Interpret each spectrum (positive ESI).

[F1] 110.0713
large, > 50 %: 110.0715 [C5H8N3+ precursor]
medium, 10–50 %: 87.0042,69.0450 [C3H5N2+ (loss of C2H3N)],68.0498 [C4H6N+ (loss of CH2N2)]
small, ≤ 10 %: 83.0604 [C4H7N2+ (loss of HCN)],93.0449 [C5H5N2+ (loss of NH3)],77.9988,96.0094,56.0500,68.9937,67.0293,72.9373,90.9480
Annotation?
Composition C5H8N3+; not identified further. Confidence 1.00. It comes off at 1300 s.

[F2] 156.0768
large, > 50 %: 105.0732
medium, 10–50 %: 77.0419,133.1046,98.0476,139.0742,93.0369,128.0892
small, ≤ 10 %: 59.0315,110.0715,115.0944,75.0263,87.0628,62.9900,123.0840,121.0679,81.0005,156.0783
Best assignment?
Ion formula probably C6H10N3O2+. This scan alone may not settle the call. Some main peaks are unassigned, so the spectrum may be mixed. It comes off at 1255 s.

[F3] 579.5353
large, > 50 %: 579.5356 [C37H71O4+ precursor]
medium, 10–50 %: 57.0703 [C4H9+],95.0854 [C7H11+]
small, ≤ 10 %: 457.7742,441.7985,65.9073
Which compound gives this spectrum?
Ion formula probably C37H71O4+. Confidence 0.53. It comes off at 1281 s.

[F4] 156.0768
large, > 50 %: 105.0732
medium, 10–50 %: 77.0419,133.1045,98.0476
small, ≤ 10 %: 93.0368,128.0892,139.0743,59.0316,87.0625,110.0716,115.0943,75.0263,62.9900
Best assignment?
Ion formula probably C6H10N3O2+. This scan alone may not settle the call. Some main peaks are unassigned, so the spectrum may be mixed. It comes off at 1228 s.

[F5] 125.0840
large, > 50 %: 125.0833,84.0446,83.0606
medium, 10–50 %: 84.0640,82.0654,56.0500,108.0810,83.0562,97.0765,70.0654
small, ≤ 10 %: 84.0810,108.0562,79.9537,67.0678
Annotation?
By mass alone: 108.0810 C7H10N+, 108.0562 C5H6N3+, 97.0765 C5H9N2+, 84.0810 C5H10N+, 84.0446 C4H6NO+, 83.0606 C4H7N2+, 82.0654 C5H8N+, 70.0654 C4H8N+, 56.0500 C3H6N+. It comes off at 1240 s.

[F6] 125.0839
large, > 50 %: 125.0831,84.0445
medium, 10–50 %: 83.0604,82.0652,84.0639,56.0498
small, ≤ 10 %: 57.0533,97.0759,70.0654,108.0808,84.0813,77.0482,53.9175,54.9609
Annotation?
By mass alone: 108.0808 C7H10N+, 97.0759 C5H9N2+, 84.0813 C5H10N+, 84.0445 C4H6NO+, 83.0604 C4H7N2+, 82.0652 C5H8N+, 70.0654 C4H8N+, 56.0498 C3H6N+. It comes off at 1279 s.

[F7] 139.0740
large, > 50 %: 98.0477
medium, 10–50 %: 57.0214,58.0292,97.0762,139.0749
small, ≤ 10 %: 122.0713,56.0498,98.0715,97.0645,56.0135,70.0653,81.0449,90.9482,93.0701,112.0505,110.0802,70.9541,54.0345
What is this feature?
By mass alone: 122.0713 C6H8N3+, 98.0715 C4H8N3+, 97.0762 C5H9N2+, 97.0645 C6H9O+. It comes off at 1241 s.

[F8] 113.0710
large, > 50 %: 113.0712 [C5H9N2O+ precursor],70.0653 [C4H8N+ (loss of HNCO)],96.0809
medium, 10–50 %: 69.0450 [C3H5N2+ (loss of C2H4O)],83.0605 [C4H7N2+ (loss of CH2O)],58.0656 [C3H8N+ (loss of C2HNO)],86.0601 [C4H8NO+ (loss of HCN)],54.0343 [C3H4N+ (loss of C2H5NO)],68.0497 [C4H6N+ (loss of CH3NO)],95.0607 [C5H7N2+ (loss of H2O)],72.0446 [C3H6NO+ (loss of C2H3N)],71.0606 [C3H7N2+ (loss of C2H2O)],60.0448 [C2H6NO+ (loss of C3H3N)]
small, ≤ 10 %: 96.0445 [C5H6NO+ (loss of NH3)],56.0499 [C3H6N+ (loss of C2H3NO)],72.0809,90.0010,71.0689
Annotation?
Likely formula C5H8N2O ([M+H]+, ion C5H9N2O+). Confidence 0.83. It comes off at 1292 s.

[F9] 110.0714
large, > 50 %: 110.0715 [C5H8N3+ precursor]
medium, 10–50 %: 87.0042,69.0450 [C3H5N2+ (loss of C2H3N)],68.0498 [C4H6N+ (loss of CH2N2)]
small, ≤ 10 %: 83.0605 [C4H7N2+ (loss of HCN)],77.9989,96.0096,93.0450 [C5H5N2+ (loss of NH3)],90.9479,67.0293,72.9372,68.9935,56.0500
Annotation?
Ion formula probably C5H8N3+. Confidence 0.76. It comes off at 1264 s.

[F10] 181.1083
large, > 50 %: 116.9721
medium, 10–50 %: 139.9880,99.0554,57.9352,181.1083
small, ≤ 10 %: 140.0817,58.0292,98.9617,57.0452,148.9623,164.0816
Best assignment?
Composition C8H13N4O+; not identified further. Another ion of the same compound would help confirm this. Some main peaks are unassigned, so the spectrum may be mixed. It comes off at 1232 s.

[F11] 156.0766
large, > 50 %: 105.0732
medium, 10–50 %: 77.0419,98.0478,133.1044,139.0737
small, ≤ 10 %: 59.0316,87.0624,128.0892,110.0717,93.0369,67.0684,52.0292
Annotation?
Ion formula probably C6H10N3O2+. This scan alone may not settle the call. Some main peaks are unassigned, so the spectrum may be mixed. It comes off at 1289 s.

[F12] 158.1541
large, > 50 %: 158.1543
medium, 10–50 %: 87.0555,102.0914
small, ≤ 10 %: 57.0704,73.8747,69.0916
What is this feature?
Likely formula C9H19NO ([M+H]+, ion C9H20NO+). It comes off at 1249 s.

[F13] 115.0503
large, > 50 %: 59.0370
medium, 10–50 %: 73.0762,82.0527,72.0810,56.0499 [C3H6N+ (loss of CHNO2)],74.0601,70.0652,115.0502 [C4H7N2O2+ precursor]
small, ≤ 10 %: 97.0764,80.0577,74.0965,97.0842,59.0607 [C2H7N2+ (loss of C2O2)],69.0450 [C3H5N2+ (loss of CH2O2)],98.0602,70.0734,55.0547,69.0700
What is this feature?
Ion formula probably C4H7N2O2+. Confidence 0.62. It comes off at 1254 s.

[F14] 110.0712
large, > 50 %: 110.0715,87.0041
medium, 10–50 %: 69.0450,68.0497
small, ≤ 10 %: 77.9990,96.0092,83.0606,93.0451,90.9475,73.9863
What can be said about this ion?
Ion formula probably C5H8N3+. It comes off at 1238 s.

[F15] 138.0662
large, > 50 %: 97.0762,138.0666 [C6H8N3O+ precursor],56.0136 [C2H2NO+ (loss of C4H6N2)],56.0498 [C3H6N+ (loss of C3H2N2O)],121.0762
medium, 10–50 %: 95.0606 [C5H7N2+ (loss of HNCO)],97.0396 [C4H5N2O+ (loss of C2H3N)],121.1011,83.0604 [C4H7N2+ (loss of C2HNO)],94.0651,70.0654 [C4H8N+ (loss of C2N2O)],96.0808,82.0653 [C5H8N+ (loss of CN2O)],115.0503,80.0495 [C5H6N+ (loss of CH2N2O)],110.0713 [C5H8N3+ (loss of CO)],68.0496 [C4H6N+ (loss of C2H2N2O)],69.0448 [C3H5N2+ (loss of C3H3NO)]
What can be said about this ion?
Composition C6H8N3O+; not identified further. Confidence 1.00. It comes off at 1260 s.

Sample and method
Organism or sample type: Camellia sinensis
Mass spectrometer: Thermo Q-Exactive Focus
Time: 1 years storage
Factory: Shaanxi Xianyang Jing Wei Fu Tea Co. Ltd
Material: dark tea leaves
Treatment: Fuzhuan brick tea
Dataset: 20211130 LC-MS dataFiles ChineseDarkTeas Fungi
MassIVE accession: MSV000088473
